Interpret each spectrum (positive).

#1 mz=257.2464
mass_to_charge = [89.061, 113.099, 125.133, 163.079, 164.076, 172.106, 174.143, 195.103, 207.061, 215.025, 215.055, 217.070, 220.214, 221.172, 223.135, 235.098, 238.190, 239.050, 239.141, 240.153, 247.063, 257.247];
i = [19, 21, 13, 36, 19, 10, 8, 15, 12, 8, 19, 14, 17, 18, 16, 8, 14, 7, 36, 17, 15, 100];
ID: By mass alone: 125.133 C9H17+, 89.061 C4H9O2+. Often a marker: 89.061 (polyethylene glycol unit); isomers are possible. No confident formula. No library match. Retention 1.7 min.

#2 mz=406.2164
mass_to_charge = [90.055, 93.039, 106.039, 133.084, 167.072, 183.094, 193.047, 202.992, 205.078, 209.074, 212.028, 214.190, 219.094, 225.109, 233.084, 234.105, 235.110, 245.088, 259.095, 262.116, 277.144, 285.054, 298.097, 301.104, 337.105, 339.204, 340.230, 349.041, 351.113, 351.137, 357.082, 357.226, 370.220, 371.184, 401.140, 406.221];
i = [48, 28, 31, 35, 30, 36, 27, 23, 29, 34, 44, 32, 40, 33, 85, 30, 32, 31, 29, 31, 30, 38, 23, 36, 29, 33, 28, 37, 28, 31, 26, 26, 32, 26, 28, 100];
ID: Neutral losses: H2O + NH3 to 371.184. By mass alone: 90.055 C3H8NO2+. No confident formula. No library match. Retention 3.2 min.

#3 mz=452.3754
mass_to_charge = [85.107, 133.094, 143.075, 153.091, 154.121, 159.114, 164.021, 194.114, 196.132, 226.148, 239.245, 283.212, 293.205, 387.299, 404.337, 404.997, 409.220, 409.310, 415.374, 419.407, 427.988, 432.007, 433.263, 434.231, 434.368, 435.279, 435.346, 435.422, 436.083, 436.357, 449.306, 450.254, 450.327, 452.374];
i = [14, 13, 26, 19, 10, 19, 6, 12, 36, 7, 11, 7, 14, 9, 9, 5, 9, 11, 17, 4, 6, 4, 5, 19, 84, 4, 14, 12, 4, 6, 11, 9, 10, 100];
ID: Tentative composition C27H50NO4+. This scan alone may not settle the call. Retention 8.3 min.

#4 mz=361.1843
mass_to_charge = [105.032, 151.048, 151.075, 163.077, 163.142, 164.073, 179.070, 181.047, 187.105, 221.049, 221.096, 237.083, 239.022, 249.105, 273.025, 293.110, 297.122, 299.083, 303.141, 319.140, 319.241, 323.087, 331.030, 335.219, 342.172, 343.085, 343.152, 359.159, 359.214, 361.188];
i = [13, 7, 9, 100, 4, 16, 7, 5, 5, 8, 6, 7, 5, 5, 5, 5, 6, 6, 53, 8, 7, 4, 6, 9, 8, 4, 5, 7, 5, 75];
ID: Tentative composition C20H26NO5+. The selected precursor is its M+1 isotope peak. Retention 2.4 min.

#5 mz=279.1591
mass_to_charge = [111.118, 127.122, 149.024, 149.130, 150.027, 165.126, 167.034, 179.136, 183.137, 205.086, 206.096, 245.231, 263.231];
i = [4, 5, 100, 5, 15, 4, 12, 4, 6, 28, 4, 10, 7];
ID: C16H23O4+; most likely C16H22O4 as [M+H]+. No structure assigned. Class: Benzene and substituted derivatives. This scan alone may not settle the call. (p = 0.87). Retention 6.3 min.
Possible structures for C16H22O4 [M+H]+ (probability): 0.26 Dibutyl phthalate, CCCCOC(=O)c1ccccc1C(=O)OCCCC | 0.05 Diisobutyl phthalate, CC(C)COC(=O)c1ccccc1C(=O)OCC(C)C | 0.03 Butyl isobutyl phthalate, CCCCOC(=O)c1ccccc1C(=O)OCC(C)C | 0.66 something else
Peak formulas, by exact mass: 205.086 C12H13O3+ loss of C4H10O | 183.137 C11H19O2+ loss of C5H4O2 | 167.034 C8H7O4+ loss of C8H16 | 165.126 C11H17O+ loss of C5H6O3 | 149.024 C8H5O3+ loss of C8H18O | 111.118 C8H15+ loss of C8H8O4

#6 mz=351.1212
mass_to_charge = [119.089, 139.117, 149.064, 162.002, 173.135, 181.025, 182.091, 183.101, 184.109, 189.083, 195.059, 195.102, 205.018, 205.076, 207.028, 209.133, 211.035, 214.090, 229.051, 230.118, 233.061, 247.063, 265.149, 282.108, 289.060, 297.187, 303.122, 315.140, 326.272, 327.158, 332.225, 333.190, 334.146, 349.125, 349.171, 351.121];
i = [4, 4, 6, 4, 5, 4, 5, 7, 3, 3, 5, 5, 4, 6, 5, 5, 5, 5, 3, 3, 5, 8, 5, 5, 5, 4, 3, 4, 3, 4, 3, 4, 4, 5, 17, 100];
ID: Tentative composition C19H20NaO5+. Another ion of the same compound would help confirm this. Retention 3.2 min.

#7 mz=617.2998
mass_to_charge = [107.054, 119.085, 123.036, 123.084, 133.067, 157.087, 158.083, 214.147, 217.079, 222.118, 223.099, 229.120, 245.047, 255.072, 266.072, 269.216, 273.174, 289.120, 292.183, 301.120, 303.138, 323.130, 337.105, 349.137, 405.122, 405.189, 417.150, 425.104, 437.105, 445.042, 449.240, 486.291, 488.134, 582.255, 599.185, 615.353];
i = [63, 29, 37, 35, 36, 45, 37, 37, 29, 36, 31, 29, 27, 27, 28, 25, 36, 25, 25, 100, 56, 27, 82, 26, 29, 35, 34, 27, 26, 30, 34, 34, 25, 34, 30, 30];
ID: Tentative composition C33H45O11+. This scan alone may not settle the call. (p = 0.65). Retention 3.8 min.
Peak formulas, by exact mass: 449.240 C21H37O10+ loss of C12H8O | 437.105 C20H21O11+ loss of C13H24 | 425.104 C19H21O11+ loss of C14H24 | 417.150 C22H25O8+ | 405.189 C22H29O7+ | 405.122 C20H21O9+ | 337.105 C20H17O5+ | 323.130 C20H19O4+ | 303.138 C21H19O2+ | 301.120 C21H17O2+ | 289.120 C20H17O2+ | 255.072 C8H15O9+ | 245.047 C13H9O5+ | 223.099 C12H15O4+ | 157.087 C8H13O3+ | 119.085 C9H11+

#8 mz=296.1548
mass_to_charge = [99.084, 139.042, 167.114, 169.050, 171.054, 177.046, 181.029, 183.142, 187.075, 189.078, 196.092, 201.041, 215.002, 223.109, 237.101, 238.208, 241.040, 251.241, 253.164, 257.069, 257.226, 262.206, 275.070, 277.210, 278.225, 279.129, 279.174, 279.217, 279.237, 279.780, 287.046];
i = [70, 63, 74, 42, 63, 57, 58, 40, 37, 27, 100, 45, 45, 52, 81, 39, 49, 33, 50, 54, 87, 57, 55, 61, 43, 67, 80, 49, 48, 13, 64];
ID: Neutral losses: NH3 to 279.129, C5H7NO3 to 167.114. No confident formula. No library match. Retention 2.9 min.

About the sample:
Source: Homo sapiens
Instrument: maXis
Extract: 80% methanol
Material: skin swab
Clinical group: deceased
Treatment: decomposition of donor body outdoors
Method: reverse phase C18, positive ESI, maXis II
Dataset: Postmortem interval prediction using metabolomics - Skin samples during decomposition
